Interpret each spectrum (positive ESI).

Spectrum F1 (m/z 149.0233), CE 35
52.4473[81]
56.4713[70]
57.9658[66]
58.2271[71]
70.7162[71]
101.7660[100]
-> Tentative composition C8H5O3+. May be an in-source fragment. Some main peaks are unassigned, so the spectrum may be mixed. It comes off at 21.7 min.

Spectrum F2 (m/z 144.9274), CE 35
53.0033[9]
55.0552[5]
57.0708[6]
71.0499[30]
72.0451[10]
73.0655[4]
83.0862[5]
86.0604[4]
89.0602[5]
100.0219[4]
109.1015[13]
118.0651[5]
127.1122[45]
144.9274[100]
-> No annotation. It comes off at 21.8 min.

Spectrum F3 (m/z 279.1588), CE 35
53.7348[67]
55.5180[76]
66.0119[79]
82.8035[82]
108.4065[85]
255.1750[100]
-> Ion formula C16H23O4+; adduct and structure open. A better scan would help confirm this. Some main peaks are unassigned, so the spectrum may be mixed. It comes off at 21.8 min.

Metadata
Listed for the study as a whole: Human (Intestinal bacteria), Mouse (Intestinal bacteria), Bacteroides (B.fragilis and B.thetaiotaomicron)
MS platform: Thermo Q-Exactive HF
Time: 24 h
Treatment: 13C-labelled inulin tracer
Material: microbial cells
Method: HILIC-HRMS
This injection: sample source: Human feces
Title: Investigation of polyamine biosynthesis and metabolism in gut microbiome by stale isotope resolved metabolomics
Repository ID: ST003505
